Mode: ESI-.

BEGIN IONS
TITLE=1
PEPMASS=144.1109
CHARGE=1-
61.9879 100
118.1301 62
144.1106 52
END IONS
Tentative composition C8H15O2-. The selected precursor is its M+1 isotope peak. Retention 616 s. Collision energy 35.

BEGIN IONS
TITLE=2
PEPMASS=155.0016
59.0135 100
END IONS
Tentative composition C3H7O5S-. This spectrum alone may not be enough to confirm it. Retention 615 s. Collision energy 35.
Possible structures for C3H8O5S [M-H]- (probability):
- LLQ, O=S(=O)(O)CC(O)CO (0.45)
- 2,2-dihydroxypropane-1-sulfonic acid, CC(O)(O)CS(=O)(=O)O (0.03)
- not listed (0.52)
Assigned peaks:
- 59.0135 C2H3O2- (loss of CH4O3S)

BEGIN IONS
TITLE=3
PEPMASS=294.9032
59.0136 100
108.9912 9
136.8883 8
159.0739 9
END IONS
Probably not a sample metabolite as such: salt cluster ion, C4H6O8ClK2-. This scan alone may not settle the call. Retention 613 s. Collision energy 35.

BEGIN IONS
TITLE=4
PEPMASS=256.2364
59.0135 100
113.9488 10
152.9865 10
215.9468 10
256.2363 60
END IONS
Ion C16H31O2-, likely [M-H]- of C16H32O2; structure open. The selected precursor is its M+1 isotope peak. Retention 612 s. Collision energy 35.

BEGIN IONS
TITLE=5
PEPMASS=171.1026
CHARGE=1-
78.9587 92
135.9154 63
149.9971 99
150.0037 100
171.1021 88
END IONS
Tentative composition C9H15O3-. Some main peaks are unassigned, so the spectrum may be mixed. Retention 612 s. Collision energy 35.

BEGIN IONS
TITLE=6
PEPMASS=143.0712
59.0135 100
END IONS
Ion C7H11O3-, likely [M-H]- of C7H12O3; structure open. The spectrum may be mixed. Retention 614 s. Collision energy 35.
Assigned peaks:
- 59.0135 C2H3O2- (loss of C5H8O)

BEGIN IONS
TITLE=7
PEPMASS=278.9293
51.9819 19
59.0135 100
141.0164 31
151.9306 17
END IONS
Probably not a sample metabolite as such: salt cluster ion, C4H6O8ClNaK-. Retention 614 s. Collision energy 35.

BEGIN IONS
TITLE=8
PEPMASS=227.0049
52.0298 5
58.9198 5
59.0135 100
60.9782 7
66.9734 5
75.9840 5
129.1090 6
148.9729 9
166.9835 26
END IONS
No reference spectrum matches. Formula candidates: C6H11O5S2-, score 0.65. The first would be C6H12O5S2 as [M-H]-. If C6H11O5S2-: peaks explained: 166.9835 C4H7O3S2-, 148.9729 C4H5O2S2-, 59.0135 C2H3O2-. The spectrum may be mixed. Retention 610 s. Collision energy 35.

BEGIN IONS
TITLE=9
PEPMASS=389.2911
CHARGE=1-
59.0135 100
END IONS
Tentative composition C21H41O6-. Retention 606 s. Collision energy 35.
Assigned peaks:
- 59.0135 C2H3O2-

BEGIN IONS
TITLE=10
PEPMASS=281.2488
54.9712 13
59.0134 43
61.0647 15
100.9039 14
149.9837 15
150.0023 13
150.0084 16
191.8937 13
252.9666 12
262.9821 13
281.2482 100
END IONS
Tentative composition C18H33O2-. Retention 611 s. Collision energy 35.

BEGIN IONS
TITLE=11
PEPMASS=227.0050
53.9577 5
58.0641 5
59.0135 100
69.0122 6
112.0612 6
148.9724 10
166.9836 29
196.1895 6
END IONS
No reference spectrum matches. No formula scored well. The spectrum may be mixed. Retention 615 s. Collision energy 35.

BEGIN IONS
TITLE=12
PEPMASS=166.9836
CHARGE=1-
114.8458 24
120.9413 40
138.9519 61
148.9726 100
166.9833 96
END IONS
Likely inorganic or metal-containing ion. Retention 612 s. Collision energy 35.

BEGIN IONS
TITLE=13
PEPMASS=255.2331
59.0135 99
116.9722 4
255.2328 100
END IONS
Ion C16H31O2-, likely [M-H]- of C16H32O2; structure open. This scan alone may not settle the call. Retention 611 s. Collision energy 35.
Possible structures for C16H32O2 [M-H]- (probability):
- Tetradecyl acetate, CCCCCCCCCCCCCCOC(C)=O (0.14)
- tetradecan-2-yl acetate, CCCCCCCCCCCCC(C)OC(C)=O (0.03)
- not listed (0.83)
Assigned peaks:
- 59.0135 C2H3O2-
- 255.2328 C16H31O2- (precursor)

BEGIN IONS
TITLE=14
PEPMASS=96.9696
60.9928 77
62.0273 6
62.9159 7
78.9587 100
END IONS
Tentative composition CH2ClO3-. This scan alone may not settle the call. Retention 611 s. Collision energy 35.
Assigned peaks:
- 60.9928 CHO3- (loss of HCl)
- 78.9587 CClO2- (loss of H2O)

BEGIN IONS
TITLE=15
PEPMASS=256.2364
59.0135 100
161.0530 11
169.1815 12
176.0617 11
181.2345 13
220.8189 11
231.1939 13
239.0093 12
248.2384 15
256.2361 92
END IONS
Ion C16H31O2-, likely [M-H]- of C16H32O2; structure open. The selected precursor is its M+1 isotope peak. Retention 607 s. Collision energy 35.

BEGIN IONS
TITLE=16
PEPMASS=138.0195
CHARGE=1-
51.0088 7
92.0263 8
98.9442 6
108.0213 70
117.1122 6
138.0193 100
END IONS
Ion C6H4NO3-, likely [M-H]- of C6H5NO3; structure open. Retention 611 s. Collision energy 35.

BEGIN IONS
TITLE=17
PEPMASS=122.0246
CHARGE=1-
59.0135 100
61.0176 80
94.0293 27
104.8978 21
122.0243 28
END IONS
Ion C6H4NO2-, likely [M-H]- of C6H5NO2; structure open. Retention 612 s. Collision energy 35.

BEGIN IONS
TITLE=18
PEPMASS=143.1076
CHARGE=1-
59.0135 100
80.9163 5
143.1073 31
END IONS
Ion C8H15O2-, likely [M-H]- of C8H16O2; structure open. Retention 615 s. Collision energy 35.
Possible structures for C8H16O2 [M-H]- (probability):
- Hexyl acetate, CCCCCCOC(C)=O (0.25)
- not listed (0.75)
Assigned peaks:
- 59.0135 C2H3O2- (loss of C6H12)
- 143.1073 C8H15O2- (precursor)

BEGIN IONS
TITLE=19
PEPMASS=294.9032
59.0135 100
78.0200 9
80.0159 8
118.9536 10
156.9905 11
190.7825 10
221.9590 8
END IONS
Probably not a sample metabolite as such: salt cluster ion, C4H6O8ClK2-. This scan alone may not settle the call. Retention 608 s. Collision energy 35.

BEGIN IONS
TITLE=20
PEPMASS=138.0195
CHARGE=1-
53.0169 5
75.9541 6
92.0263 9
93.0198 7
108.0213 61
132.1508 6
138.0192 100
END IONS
Tentatively 4-Nitrophenol, O=[N+]([O-])c1ccc(O)cc1 (C6H5NO3, [M-H]-). Retention 606 s. Collision energy 35.

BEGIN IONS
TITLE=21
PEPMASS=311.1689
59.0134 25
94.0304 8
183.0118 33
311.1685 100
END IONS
Tentative composition C17H27O3S-. Retention 616 s. Collision energy 35.
Possible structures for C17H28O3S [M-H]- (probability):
- 4-undecylbenzenesulfonic acid, CCCCCCCCCCCc1ccc(S(=O)(=O)O)cc1 (0.09)
- C11-LAS, CCCCCCC(CCCC)c1ccc(S(=O)(=O)O)cc1 (0.04)
- not listed (0.87)
Assigned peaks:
- 59.0134 C2H3O2-
- 183.0118 C8H7O3S-
- 311.1685 C17H27O3S- (precursor)

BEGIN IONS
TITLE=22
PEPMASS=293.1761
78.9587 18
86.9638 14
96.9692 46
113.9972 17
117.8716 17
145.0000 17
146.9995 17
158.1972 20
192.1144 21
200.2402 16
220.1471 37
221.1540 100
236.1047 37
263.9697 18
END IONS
Ion formula C17H25O4-; adduct and structure open. This scan alone may not settle the call. Retention 610 s. Collision energy 35.

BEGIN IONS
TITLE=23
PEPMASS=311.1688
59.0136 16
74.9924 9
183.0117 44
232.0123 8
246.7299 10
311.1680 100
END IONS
Ion C17H27O3S-, likely [M-H]- of C17H28O3S; structure open. The spectrum may be mixed. Retention 609 s. Collision energy 35.
Possible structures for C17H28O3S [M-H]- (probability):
- 4-undecan-3-ylbenzenesulfonic acid, CCCCCCCCC(CC)c1ccc(S(=O)(=O)O)cc1 (0.08)
- 4-undecylbenzenesulfonic acid, CCCCCCCCCCCc1ccc(S(=O)(=O)O)cc1 (0.05)
- C11-LAS, CCCCCCC(CCCC)c1ccc(S(=O)(=O)O)cc1 (0.04)
- not listed (0.83)
Assigned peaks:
- 59.0136 C2H3O2-
- 183.0117 C8H7O3S-
- 311.1680 C17H27O3S- (precursor)

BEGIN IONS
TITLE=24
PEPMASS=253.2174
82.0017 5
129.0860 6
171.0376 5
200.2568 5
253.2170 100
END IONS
Tentative composition C16H29O2-. Retention 607 s. Collision energy 35.

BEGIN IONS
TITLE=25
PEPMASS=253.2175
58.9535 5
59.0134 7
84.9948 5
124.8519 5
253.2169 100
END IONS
Tentative composition C16H29O2-. Retention 611 s. Collision energy 35.

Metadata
Species: Vibrio cholerae
Acquired on: Thermo Fusion Orbitrap
Method: hilic neg
Material: bacterial cells
Strain: N16961 background
This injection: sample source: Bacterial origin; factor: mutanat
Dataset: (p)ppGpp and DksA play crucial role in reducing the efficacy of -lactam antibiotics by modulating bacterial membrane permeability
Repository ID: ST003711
